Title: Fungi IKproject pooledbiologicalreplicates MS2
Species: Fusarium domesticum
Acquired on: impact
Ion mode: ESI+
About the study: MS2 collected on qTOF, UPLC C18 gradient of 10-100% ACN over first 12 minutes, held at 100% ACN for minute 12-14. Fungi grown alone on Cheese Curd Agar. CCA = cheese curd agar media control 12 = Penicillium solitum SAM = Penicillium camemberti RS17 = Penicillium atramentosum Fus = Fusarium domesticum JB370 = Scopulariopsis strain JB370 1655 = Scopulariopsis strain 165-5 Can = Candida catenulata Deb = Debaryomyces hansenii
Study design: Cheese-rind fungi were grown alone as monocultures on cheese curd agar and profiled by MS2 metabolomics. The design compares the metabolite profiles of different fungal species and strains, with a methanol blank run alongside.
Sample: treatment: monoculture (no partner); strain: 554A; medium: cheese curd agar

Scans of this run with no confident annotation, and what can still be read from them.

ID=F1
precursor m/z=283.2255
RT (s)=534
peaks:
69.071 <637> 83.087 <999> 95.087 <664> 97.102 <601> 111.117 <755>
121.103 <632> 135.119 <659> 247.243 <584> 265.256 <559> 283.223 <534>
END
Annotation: Small ions: 111.117 C8H15+, 83.087 C6H11+, 69.071 C5H9+.

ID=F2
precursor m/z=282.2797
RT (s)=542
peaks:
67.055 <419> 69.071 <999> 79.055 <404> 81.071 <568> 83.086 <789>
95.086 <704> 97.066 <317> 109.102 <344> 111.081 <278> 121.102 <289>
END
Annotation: Tentatively the lipid FA 18:1 amide (C18H35NO, [M+H]+).
Peak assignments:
- 121.102 = C9H13+
- 111.081 = C7H11O+
- 109.102 = C8H13+
- 97.066 = C6H9O+
- 95.086 = C7H11+
- 83.086 = C6H11+
- 81.071 = C6H9+
- 79.055 = C6H7+
- 69.071 = C5H9+
- 67.055 = C5H7+

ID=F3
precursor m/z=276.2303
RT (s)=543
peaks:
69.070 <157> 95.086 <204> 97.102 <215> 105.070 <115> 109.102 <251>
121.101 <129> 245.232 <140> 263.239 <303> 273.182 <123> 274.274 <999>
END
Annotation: Best ion formula, uncertain: C16H31NNaO+. This ion alone may not settle the call. Much of the strong signal is not assigned to this ion.

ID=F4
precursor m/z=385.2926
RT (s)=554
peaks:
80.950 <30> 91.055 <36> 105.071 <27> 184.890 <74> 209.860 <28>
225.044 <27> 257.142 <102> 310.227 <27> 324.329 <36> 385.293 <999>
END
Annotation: Small ions: 105.071 C8H9+, 91.055 C7H7+.

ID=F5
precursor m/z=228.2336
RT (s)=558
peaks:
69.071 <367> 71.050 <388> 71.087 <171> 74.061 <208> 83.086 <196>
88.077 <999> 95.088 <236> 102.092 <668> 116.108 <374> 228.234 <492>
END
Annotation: Tentatively Tetradecanamide, CCCCCCCCCCCCCC(N)=O or a related isomer (C14H29NO, [M+H]+).
Ranked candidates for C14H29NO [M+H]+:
- Tetradecanamide, CCCCCCCCCCCCCC(N)=O (0.58)
- NN-Dimethyllauramide, CCCCCCCCCCCC(=O)N(C)C (0.03)
- something else (0.39)
Peak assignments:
- 228.234 = C14H30NO+ precursor
- 116.108 = C6H14NO+
- 102.092 = C5H12NO+
- 88.077 = C4H10NO+
- 83.086 = C6H11+
- 74.061 = C3H8NO+
- 71.050 = C4H7O+
- 69.071 = C5H9+

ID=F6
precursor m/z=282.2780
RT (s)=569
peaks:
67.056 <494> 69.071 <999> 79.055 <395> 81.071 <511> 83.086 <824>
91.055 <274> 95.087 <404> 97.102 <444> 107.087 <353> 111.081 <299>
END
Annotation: C18H36NO+; most likely C18H35NO as [M+H]+. No structure assigned.
Peak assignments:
- 111.081 = C7H11O+
- 107.087 = C8H11+
- 97.102 = C7H13+
- 95.087 = C7H11+
- 91.055 = C7H7+
- 83.086 = C6H11+
- 81.071 = C6H9+
- 79.055 = C6H7+
- 69.071 = C5H9+

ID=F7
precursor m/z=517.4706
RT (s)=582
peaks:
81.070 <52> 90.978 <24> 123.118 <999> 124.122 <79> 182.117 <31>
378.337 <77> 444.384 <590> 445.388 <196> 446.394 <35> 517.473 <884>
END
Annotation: Formula candidates: C33H61N2O2+, score 0.62. If right, neutral C33H60N2O2, [M+H]+. Under C33H61N2O2+: assigned ions: 444.384 C29H50NO2+, 378.337 C24H44NO2+, 123.118 C9H15+, 81.070 C6H9+.

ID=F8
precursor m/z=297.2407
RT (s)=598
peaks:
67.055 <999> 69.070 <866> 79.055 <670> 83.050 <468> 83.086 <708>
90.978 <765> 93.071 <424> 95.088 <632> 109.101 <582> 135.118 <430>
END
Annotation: Best ion formula, uncertain: C18H33O3+. Much of the strong signal is not assigned to this ion.

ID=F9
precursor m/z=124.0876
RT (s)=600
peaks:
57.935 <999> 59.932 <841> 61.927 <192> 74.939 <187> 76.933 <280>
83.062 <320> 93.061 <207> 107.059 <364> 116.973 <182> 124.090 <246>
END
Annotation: Best ion formula, uncertain: C6H10N3+. Much of the strong signal is not assigned to this ion.

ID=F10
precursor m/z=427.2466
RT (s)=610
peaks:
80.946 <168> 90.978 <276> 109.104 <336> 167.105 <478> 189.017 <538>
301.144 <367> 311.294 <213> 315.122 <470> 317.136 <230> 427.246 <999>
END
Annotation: Composition C24H36NaO5+; not identified further. A better scan would help confirm this.

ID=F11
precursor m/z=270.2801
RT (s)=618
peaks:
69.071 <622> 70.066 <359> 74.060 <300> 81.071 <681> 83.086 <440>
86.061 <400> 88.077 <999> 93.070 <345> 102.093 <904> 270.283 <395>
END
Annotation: C17H36NO+; most likely C17H35NO as [M+H]+. No structure assigned.
Ranked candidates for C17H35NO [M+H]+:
- Heptadecanamide, CCCCCCCCCCCCCCCCC(N)=O (0.17)
- something else (0.83)
Peak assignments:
- 270.283 = C17H36NO+ precursor
- 102.093 = C5H12NO+
- 93.070 = C7H9+
- 88.077 = C4H10NO+
- 86.061 = C4H8NO+
- 83.086 = C6H11+
- 81.071 = C6H9+
- 74.060 = C3H8NO+
- 70.066 = C4H8N+
- 69.071 = C5H9+

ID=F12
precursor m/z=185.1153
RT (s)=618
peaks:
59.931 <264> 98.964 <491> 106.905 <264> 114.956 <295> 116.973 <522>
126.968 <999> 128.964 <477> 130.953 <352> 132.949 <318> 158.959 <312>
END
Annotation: Unassigned.

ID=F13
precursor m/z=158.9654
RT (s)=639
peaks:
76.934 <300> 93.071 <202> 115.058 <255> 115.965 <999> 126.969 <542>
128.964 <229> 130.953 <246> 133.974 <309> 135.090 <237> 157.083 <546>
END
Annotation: No confident match or formula.

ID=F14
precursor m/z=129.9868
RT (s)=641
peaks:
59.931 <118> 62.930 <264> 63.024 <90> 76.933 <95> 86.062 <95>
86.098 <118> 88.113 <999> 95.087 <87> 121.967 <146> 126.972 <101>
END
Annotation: No confident match or formula.

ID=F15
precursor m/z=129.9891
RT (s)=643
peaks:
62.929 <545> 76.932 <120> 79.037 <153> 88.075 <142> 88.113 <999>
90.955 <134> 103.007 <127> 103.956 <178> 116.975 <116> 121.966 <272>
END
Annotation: No confident match or formula.
